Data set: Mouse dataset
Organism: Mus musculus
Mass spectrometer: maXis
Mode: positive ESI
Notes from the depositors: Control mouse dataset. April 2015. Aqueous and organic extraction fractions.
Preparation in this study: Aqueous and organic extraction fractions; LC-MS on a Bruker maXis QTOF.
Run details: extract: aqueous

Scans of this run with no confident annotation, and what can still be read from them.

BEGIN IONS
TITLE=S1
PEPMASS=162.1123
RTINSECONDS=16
51.9989 7
85.0274 8 C4H5O2+ loss of C3H11NO
90.0339 7
97.0157 7
101.0520 8
102.0610 7
102.0913 75 C5H12NO+ loss of C2H4O2
102.9434 6
103.0379 55 C4H7O3+ loss of C3H9N
103.0918 8
104.0420 11
113.8560 6
117.0573 7
132.9527 6
139.0284 7
157.8575 6
160.1009 7
160.1331 35
162.1113 100 C7H16NO3+ precursor
END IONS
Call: Composition C7H16NO3+; not identified further. Likely class: Organonitrogen compounds. A better scan would help confirm this.

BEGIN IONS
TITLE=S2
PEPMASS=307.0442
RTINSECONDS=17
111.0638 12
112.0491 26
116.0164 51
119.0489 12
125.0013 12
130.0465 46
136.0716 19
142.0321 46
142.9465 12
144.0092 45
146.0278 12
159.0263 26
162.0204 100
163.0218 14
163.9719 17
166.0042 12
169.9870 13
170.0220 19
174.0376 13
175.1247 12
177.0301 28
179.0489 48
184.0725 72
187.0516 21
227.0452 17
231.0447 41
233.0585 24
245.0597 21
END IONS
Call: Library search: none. Formula: undetermined. Small ions: 112.0491 C4H6N3O+.

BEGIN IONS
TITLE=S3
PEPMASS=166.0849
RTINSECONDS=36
65.0357 10
91.0545 16 C7H7+ loss of C2H5NO2
93.0677 11
97.9805 8
103.0531 99 C8H7+ loss of CH5NO2
103.1028 5
104.0557 17
107.0499 18 C7H7O+ loss of C2H5NO
117.9892 13
118.0613 8
118.9231 6
119.0509 10
120.0796 100 C8H10N+ loss of CH2O2
121.0615 8
121.0819 14
121.8621 7
124.0801 7
128.9646 10
140.9710 10
146.9911 6
149.1367 7
152.0332 6
END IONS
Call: Likely formula C9H11NO2 ([M+H]+, ion C9H12NO2+).
Chance of each structure for C9H11NO2 [M+H]+: Phenylalanine, NC(Cc1ccccc1)C(=O)O (0.13); other (0.87)

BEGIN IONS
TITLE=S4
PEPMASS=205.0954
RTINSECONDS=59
59.0228 5
60.0486 6
91.8654 6
100.9938 5
101.9461 5
111.0027 5
115.0542 25 C9H7+ loss of C2H6N2O2
116.0584 13
117.0559 27 C8H7N+•
118.0639 94 C8H8N+ loss of C3H5NO2
119.0690 8
127.0523 8
130.0652 16 C9H8N+ indolylmethyl (quinolinium)
132.0804 23 C9H10N+ loss of C2H3NO2
140.0477 10
142.0653 26 C10H8N+ loss of CH5NO2
143.0709 43
144.0790 39
146.0595 100 C9H8NO+ loss of C2H5NO
147.0625 22
159.0915 12 C10H11N2+ tryptophan immonium
159.1376 5
159.2054 5
160.0720 7
160.0891 6
170.0580 22
175.9359 5
188.0687 11 C11H10NO2+ loss of NH3
END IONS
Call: [M+H]+ of C11H12N2O2, probably Tryptophan, NC(Cc1c[nH]c2ccccc12)C(=O)O. Likely class: Indoles and derivatives.
Chance of each structure for C11H12N2O2 [M+H]+: Tryptophan, NC(Cc1c[nH]c2ccccc12)C(=O)O (0.70); other (0.30)

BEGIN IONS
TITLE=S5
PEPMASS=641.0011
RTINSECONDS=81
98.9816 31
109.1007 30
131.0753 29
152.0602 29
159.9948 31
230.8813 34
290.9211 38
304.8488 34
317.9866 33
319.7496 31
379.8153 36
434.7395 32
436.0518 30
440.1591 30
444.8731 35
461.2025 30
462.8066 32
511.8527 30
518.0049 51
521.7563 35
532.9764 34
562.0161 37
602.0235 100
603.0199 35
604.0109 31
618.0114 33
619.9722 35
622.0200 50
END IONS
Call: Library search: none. Formula: undetermined. Small ions: 109.1007 C8H13+.

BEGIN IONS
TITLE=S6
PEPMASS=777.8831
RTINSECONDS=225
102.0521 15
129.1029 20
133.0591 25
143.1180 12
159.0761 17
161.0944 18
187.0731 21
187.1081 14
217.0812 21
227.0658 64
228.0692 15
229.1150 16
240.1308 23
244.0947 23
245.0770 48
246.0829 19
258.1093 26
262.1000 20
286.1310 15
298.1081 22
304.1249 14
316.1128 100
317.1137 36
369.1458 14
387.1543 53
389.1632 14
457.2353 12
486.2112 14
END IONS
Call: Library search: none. Formula: undetermined. Small ions: 143.1180 C7H15N2O+, 129.1029 C6H13N2O+.

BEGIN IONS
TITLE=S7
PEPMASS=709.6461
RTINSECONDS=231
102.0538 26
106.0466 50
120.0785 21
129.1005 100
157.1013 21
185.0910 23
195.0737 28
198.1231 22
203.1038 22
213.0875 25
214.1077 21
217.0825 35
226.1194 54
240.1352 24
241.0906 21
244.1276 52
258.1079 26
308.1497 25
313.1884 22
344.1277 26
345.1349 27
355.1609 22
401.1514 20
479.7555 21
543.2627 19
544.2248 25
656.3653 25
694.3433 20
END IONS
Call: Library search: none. Formula: undetermined. Small ions: 157.1013 C12H13+, 102.0538 C4H8NO2+.

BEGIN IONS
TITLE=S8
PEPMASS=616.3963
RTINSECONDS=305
120.0782 19
129.1018 21 C6H13N2O+
212.1187 13
234.1166 13 C10H20NO3S+
263.0963 14 C14H17NO2S+•
268.1593 15 C14H24N2OS+•
313.1052 14
352.1664 13
378.1913 16 C17H32NO6S+
379.0355 13
383.0720 12
392.2332 16
400.7533 16
413.2033 13
430.3215 16
454.2204 13
465.2339 14
490.9171 13
501.4110 18 C29H57O6+
501.9778 13
518.4297 100 C31H56N3O3+ loss of H2O4S
519.4270 32
520.4371 23
536.4381 75 C31H58N3O4+ loss of SO3
537.4350 33
539.9965 17
568.9808 13
613.3356 14
END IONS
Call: Likely formula C31H57N3O7S ([M+H]+, ion C31H58N3O7S+). A better scan would help confirm this.
Chance of each structure for C31H57N3O7S [M+H]+: CC(CCC(=O)NCCCCNCCCN)C1CCC2C3C(O)CC4CC(OS(=O)(=O)O)CCC4(C)C3CC(O)C12C (in silico) (0.06); CC(CCC(=O)NCCCNCCCCN)C1CCC2C3C(O)CC4CC(OS(=O)(=O)O)CCC4(C)C3CC(O)C12C (in silico) (0.06); other (0.88)

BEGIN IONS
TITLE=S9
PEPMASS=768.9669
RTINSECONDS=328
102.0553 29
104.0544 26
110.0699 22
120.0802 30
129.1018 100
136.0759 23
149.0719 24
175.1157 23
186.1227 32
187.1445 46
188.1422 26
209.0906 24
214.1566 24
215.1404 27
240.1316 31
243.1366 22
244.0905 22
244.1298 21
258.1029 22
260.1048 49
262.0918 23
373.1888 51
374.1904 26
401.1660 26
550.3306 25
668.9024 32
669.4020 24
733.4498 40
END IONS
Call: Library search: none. Formula: undetermined. Small ions: 136.0759 C8H10NO+, 120.0802 C8H10N+, 102.0553 C4H8NO2+. Commonly read as 136.0759 (tyrosine immonium), 120.0802 (phenylalanine immonium), though other structures fit.

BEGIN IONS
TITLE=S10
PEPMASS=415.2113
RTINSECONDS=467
103.0422 11
104.0589 10
107.0844 13 C8H11+
115.9615 8
117.0636 9
119.0846 100 C9H11+
120.0879 23
123.1176 9 C9H15+
129.0528 9
135.0801 14 C9H11O+
145.0455 9
162.0506 9
182.0411 9
202.0635 9
204.9310 9
205.1020 9 C16H13+
212.9424 8
214.9139 18
232.9417 10
233.8971 9
240.1044 9
273.9192 9
304.9914 10
306.8956 12
322.9141 11
338.1789 9
345.0686 8
394.3482 9
END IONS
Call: Best ion formula, uncertain: C24H31O6+.
Chance of each structure: Dimethyldibenzylidene sorbitol, Cc1ccc(C2OC3COC(c4ccc(C)c(C)c4)OC3C(C(O)CO)O2)cc1C as [M+H]+ (0.14); CCc1ccc(C2OC3COC(c4ccc(CC)cc4)OC3C(C(O)CO)O2)cc1 as [M+H]+ (0.06); Schizandrin, COc1cc2c(c(OC)c1OC)-c1c(cc(OC)c(OC)c1OC)CC(C)(O)C(C)C2 as [M+H-H2O]+ (0.04); other (0.76)

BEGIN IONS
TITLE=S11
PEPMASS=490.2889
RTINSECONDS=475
104.1056 30 C5H14NO+
131.0001 7
146.9812 22 C2H5NaO4P+
147.9846 12
201.1849 8 C12H25O2+
211.2028 8
276.8442 7
285.2424 23 C17H33O3+
292.9618 7
323.8127 8
325.9653 9
354.8568 8
360.7823 8
373.9689 7
384.0697 8
407.0568 8
413.0050 7
415.1860 8
425.1991 7
426.1599 7
431.2167 100 C19H37NaO7P+ loss of C3H9N
432.2220 35
433.2235 16
449.2244 7
457.7263 7
458.2630 8 C21H42NNaO6P+ loss of CH4O
468.7216 7
490.2902 12 C22H46NNaO7P+ precursor
END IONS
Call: Likely the lipid LPC 14:0 (C22H46NO7P, [M+Na]+).

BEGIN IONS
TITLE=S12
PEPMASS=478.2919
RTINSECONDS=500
104.1048 18
109.1008 8 C8H13+
114.9202 8
123.1206 7
125.0005 18 C2H6O4P+
131.0006 7
139.1105 9 C9H15O+
184.0714 100 C5H15NO4P+
185.0788 7 C9H13O4+
239.9443 7
240.0969 9 C8H19NO5P+
263.2437 7
274.7857 7
289.0236 8
299.2515 10
304.9535 8
315.1827 9
323.2364 8
323.3437 8
327.9551 7
337.2712 71 C21H37O3+
337.9158 7
338.2783 22 C17H41NO3P+
347.0089 8
362.7962 8
387.1610 8
414.9405 7
437.3499 7
END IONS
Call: Best ion formula, uncertain: C23H45NO7P+. Likely class: Glycerophospholipids.

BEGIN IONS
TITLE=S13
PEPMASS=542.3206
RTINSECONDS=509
48.9352 2
104.1054 16 C5H14NO+
119.0901 4
146.9807 20 C2H5NaO4P+
184.0721 42
185.0734 4
190.1889 2
197.9852 3
240.0966 5
258.1099 4
308.7080 3
337.1954 3
337.2719 14
338.2773 5
404.0587 2
439.2194 7 C21H37NaO6P+
440.2289 4
457.2251 4
474.1951 3
479.1968 2
483.2469 100 C23H41NaO7P+ loss of C3H9N
484.2518 24
485.2475 3
502.3355 3
503.1956 3
503.3429 2
504.1782 3
542.3210 17 C26H50NNaO7P+ precursor
END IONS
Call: Likely the lipid LPC 18:2 (C26H50NO7P, [M+Na]+).

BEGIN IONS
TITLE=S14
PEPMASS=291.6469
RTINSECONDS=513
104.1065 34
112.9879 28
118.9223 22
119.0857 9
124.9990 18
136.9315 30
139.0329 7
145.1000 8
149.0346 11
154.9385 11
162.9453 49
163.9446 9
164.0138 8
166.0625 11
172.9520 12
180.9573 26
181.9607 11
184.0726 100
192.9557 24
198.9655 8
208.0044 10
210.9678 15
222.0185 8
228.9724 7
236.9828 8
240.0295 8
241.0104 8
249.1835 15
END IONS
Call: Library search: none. Formula: undetermined.

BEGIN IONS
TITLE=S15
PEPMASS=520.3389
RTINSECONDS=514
95.0871 2
104.1061 28 C5H14NO+
105.0337 2
105.1063 2
109.0967 2
123.1167 3
124.9995 8 C2H6O4P+
146.9807 32
166.0588 6
184.0726 100 C5H15NO4P+
185.0764 12
186.0815 2
239.2381 3
240.0933 2
257.2429 3
258.1111 7
313.2727 19 C19H37O3+
314.2773 7
315.2841 2
337.2724 8 C21H37O3+
459.2440 21
460.2500 8
502.3279 5 C26H49NO6P+ loss of H2O
503.3400 3
518.3171 5
520.3379 23 C26H51NO7P+ precursor
END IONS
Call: A weak lead: LPC 18:2, C26H50NO7P, [M+H]+.

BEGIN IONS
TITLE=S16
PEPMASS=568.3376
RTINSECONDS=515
104.1057 20 C5H14NO+
125.0005 7 C2H6O4P+
146.9797 8
184.0732 100 C5H15NO4P+
185.0769 6
258.1092 4
383.2582 2
385.2728 3
463.2163 2
507.2474 34
508.2533 8
509.2371 3
550.3242 5 C30H49NO6P+ loss of H2O
551.3215 2
566.3206 3
568.3373 13 C30H51NO7P+ precursor
END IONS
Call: Likely the lipid LPC 22:6 (C30H50NO7P, [M+H]+).

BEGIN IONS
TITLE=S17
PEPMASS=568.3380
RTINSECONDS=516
98.9828 5 H4O4P+
104.1057 31 C5H14NO+
124.9977 9
130.9955 3
146.9814 9
156.0969 3
166.0621 4 C5H13NO3P+
181.0295 3
181.1052 3
182.0251 3
184.0730 100 C5H15NO4P+
185.0781 7
208.9334 3
221.1312 3
240.1015 5 C15H14NO2+
319.2162 3
383.2535 4
448.4445 4
504.1646 4
507.2450 22
508.2486 4
509.2776 3
509.7659 3
526.3035 3
550.3216 4
550.3350 3
551.3309 4
568.3397 11 C30H51NO7P+ precursor
END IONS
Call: Likely the lipid LPC 22:6 (C30H50NO7P, [M+H]+).

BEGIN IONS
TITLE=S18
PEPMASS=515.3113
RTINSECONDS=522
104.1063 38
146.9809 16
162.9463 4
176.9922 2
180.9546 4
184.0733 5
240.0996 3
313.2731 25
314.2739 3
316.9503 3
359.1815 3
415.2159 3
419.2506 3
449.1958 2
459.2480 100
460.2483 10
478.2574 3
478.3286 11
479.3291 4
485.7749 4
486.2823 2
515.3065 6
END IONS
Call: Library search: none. Formula: undetermined. Mass differences fit C4H8 to 459.2480. Small ions: 104.1063 C5H14NO+. Commonly read as 104.1063 (choline), though other structures fit.

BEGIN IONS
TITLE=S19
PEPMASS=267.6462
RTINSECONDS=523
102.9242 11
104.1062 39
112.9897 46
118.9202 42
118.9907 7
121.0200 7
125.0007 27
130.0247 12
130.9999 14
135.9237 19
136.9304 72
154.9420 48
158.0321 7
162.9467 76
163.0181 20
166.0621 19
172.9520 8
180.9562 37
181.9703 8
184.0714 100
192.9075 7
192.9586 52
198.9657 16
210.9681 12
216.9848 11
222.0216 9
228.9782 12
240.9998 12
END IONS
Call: Likely inorganic or metal-containing ion. A better scan would help confirm this.
